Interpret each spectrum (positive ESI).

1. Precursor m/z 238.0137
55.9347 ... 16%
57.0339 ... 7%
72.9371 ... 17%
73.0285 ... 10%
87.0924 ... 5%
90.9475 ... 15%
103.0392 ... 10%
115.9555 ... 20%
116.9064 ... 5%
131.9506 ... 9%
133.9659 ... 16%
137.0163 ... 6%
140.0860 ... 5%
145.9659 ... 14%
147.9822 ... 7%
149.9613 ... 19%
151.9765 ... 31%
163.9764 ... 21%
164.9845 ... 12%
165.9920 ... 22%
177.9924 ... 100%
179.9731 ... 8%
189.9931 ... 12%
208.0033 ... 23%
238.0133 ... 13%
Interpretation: Likely inorganic or metal-containing ion. Confidence 0.80. tR 85 s.

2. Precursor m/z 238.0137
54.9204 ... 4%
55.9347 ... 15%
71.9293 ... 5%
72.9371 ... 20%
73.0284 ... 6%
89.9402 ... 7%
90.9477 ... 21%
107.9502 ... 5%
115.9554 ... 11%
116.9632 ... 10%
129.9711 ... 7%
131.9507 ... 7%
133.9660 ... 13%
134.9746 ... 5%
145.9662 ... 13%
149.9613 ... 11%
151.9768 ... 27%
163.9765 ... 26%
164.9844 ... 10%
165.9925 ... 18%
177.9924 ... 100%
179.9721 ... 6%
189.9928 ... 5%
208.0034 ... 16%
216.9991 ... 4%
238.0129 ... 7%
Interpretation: Likely inorganic or metal-containing ion. Confidence 0.80. tR 82 s.

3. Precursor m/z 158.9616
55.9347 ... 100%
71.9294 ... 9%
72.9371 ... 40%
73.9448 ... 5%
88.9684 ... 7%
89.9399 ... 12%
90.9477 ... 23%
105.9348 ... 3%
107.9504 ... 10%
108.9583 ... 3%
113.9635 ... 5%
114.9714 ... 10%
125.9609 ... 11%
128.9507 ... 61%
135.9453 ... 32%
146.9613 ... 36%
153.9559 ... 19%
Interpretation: Likely inorganic or metal-containing ion. Confidence 0.80. tR 94 s.

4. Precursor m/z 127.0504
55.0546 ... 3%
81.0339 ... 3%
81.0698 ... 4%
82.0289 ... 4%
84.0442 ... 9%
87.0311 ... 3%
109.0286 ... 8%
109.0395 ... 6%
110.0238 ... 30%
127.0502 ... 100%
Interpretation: Likely Thymine, Cc1cnc(O)nc1O (C5H6N2O2, [M+H]+). Likely class: Diazines. Confidence 0.88. tR 92 s.
Structure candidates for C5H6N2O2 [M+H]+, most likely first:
- Thymine, Cc1cnc(O)nc1O, p=0.88
- other, p=0.12
Peak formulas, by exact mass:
- 55.0546 C4H7+ (CN2O2 lost)
- 82.0289 C4H4NO+ (CH3NO lost)
- 84.0442 C4H6NO+ (HNCO lost)
- 109.0395 C5H5N2O+ (H2O lost)
- 110.0238 C5H4NO2+ (NH3 lost)
- 127.0502 precursor

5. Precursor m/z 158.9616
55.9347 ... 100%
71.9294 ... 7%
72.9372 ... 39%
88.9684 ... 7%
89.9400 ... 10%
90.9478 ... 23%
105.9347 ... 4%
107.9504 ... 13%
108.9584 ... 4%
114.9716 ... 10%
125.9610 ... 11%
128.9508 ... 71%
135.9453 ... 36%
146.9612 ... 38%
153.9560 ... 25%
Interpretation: Likely inorganic or metal-containing ion. Confidence 0.80. tR 87 s.

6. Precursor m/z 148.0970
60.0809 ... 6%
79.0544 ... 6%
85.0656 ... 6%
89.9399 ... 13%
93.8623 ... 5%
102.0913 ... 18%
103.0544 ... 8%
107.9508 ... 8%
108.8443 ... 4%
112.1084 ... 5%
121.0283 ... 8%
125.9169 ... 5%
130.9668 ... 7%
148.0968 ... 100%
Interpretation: Composition C6H14NO3+; not identified further. tR 92 s.

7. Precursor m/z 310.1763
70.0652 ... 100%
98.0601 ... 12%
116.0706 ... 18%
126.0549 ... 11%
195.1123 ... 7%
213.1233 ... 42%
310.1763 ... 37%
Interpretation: [M+H]+ of C15H23N3O4; probably Pro-Pro-Pro, O=C(O)C1CCCN1C(=O)C1CCCN1C(=O)C1CCCN1 or a near isomer. Likely class: Polypeptides. Confidence 0.79. tR 88 s.
Structure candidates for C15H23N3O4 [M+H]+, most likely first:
- Pro-Pro-Pro, O=C(O)C1CCCN1C(=O)C1CCCN1C(=O)C1CCCN1, p=0.79
- other, p=0.21
Peak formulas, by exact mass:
- 70.0652 C4H8N+
- 98.0601 C5H8NO+
- 116.0706 C5H10NO2+ (C10H14N2O2 lost)
- 126.0549 C6H8NO2+ (C9H16N2O2 lost)
- 195.1123 C10H15N2O2+ (C5H9NO2 lost)
- 213.1233 C10H17N2O3+ (C5H7NO lost)
- 310.1763 precursor

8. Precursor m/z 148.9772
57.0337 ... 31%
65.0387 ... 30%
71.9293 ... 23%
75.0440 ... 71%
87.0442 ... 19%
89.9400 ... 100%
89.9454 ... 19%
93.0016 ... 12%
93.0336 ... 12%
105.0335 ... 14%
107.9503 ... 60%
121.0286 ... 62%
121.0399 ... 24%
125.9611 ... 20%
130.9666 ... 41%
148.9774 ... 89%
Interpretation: Likely inorganic or metal-containing ion. A better scan would help confirm this. Confidence 0.78. tR 89 s.

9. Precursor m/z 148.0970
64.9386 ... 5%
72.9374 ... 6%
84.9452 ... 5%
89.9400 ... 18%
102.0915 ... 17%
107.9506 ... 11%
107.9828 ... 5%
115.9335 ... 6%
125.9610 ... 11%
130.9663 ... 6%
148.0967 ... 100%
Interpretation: Composition C6H14NO3+; not identified further. tR 85 s.

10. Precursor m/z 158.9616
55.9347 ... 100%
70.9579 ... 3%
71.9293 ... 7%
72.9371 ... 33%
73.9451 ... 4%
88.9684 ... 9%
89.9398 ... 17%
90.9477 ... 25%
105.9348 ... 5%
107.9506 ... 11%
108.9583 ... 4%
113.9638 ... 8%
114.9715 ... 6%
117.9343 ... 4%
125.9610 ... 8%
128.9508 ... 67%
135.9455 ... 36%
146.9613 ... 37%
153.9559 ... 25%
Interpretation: Likely inorganic or metal-containing ion. Confidence 0.80. tR 90 s.

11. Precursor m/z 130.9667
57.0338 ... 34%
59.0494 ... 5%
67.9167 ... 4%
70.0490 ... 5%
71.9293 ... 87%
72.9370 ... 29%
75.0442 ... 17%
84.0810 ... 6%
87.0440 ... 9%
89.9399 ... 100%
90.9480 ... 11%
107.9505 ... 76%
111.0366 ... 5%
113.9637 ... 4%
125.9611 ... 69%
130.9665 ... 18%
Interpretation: Likely inorganic or metal-containing ion. Confidence 0.80. tR 84 s.

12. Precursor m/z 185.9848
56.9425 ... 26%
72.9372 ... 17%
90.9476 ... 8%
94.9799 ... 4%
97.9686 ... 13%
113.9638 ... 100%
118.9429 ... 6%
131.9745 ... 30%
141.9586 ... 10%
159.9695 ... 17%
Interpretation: Likely inorganic or metal-containing ion. Confidence 0.80. tR 92 s.

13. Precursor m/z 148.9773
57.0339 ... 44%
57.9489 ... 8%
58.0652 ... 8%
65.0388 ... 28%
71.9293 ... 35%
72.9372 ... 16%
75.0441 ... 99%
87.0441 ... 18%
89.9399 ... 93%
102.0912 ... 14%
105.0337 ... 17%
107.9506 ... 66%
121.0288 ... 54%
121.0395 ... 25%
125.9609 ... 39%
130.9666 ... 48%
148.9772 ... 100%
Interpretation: Likely inorganic or metal-containing ion. A better scan would help confirm this. Confidence 0.78. tR 83 s.

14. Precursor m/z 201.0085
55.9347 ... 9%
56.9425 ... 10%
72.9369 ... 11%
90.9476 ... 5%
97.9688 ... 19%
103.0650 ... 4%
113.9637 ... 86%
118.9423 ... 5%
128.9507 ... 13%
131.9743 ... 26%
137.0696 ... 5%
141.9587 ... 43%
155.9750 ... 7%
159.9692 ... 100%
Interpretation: Likely inorganic or metal-containing ion. Confidence 0.80. tR 87 s.

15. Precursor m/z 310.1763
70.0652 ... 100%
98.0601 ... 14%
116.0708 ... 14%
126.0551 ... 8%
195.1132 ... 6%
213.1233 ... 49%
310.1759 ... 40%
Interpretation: [M+H]+ of C15H23N3O4; probably Pro-Pro-Pro, O=C(O)C1CCCN1C(=O)C1CCCN1C(=O)C1CCCN1 or a near isomer. Confidence 0.79. tR 92 s.
Structure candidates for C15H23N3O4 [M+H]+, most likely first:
- Pro-Pro-Pro, O=C(O)C1CCCN1C(=O)C1CCCN1C(=O)C1CCCN1, p=0.79
- other, p=0.21
Peak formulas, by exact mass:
- 70.0652 C4H8N+
- 98.0601 C5H8NO+
- 116.0708 C5H10NO2+ (C10H14N2O2 lost)
- 126.0551 C6H8NO2+ (C9H16N2O2 lost)
- 195.1132 C10H15N2O2+ (C5H9NO2 lost)
- 213.1233 C10H17N2O3+ (C5H7NO lost)
- 310.1759 precursor

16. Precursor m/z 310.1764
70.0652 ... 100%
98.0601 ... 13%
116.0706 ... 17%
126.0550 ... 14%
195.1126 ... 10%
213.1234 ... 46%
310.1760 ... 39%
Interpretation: [M+H]+ of C15H23N3O4; probably Pro-Pro-Pro, O=C(O)C1CCCN1C(=O)C1CCCN1C(=O)C1CCCN1 or a near isomer. Confidence 0.79. tR 85 s.
Structure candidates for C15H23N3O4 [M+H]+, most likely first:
- Pro-Pro-Pro, O=C(O)C1CCCN1C(=O)C1CCCN1C(=O)C1CCCN1, p=0.79
- other, p=0.21
Peak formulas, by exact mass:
- 70.0652 C4H8N+
- 98.0601 C5H8NO+
- 116.0706 C5H10NO2+ (C10H14N2O2 lost)
- 126.0550 C6H8NO2+ (C9H16N2O2 lost)
- 195.1126 C10H15N2O2+ (C5H9NO2 lost)
- 213.1234 C10H17N2O3+ (C5H7NO lost)
- 310.1760 precursor

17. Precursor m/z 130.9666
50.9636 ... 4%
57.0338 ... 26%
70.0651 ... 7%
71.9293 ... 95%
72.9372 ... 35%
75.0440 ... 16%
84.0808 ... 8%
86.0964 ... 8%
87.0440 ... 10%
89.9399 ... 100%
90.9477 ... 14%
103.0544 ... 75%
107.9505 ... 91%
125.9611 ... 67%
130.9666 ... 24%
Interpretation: Likely inorganic or metal-containing ion. Confidence 0.80. tR 95 s.

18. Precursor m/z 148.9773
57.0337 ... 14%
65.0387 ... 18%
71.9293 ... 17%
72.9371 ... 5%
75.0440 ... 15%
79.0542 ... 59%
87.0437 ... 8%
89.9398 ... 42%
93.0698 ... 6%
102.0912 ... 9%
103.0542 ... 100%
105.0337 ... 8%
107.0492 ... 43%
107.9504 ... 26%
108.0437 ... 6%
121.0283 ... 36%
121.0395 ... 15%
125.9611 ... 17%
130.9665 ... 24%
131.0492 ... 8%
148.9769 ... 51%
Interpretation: Likely iron adduct ion: FeC2H7NO3+. Confidence 0.97. tR 94 s.

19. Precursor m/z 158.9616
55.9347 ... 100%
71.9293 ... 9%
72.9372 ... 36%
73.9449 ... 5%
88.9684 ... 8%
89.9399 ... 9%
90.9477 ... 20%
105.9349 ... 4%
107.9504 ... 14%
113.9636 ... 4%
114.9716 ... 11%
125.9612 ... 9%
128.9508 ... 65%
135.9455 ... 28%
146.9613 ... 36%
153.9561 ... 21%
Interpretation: Likely inorganic or metal-containing ion. Confidence 0.80. tR 83 s.

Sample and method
Species: Homo sapiens
MS platform: Q Exactive
Treatment: before Trikafta
Clinical group: cystic fibrosis
Project: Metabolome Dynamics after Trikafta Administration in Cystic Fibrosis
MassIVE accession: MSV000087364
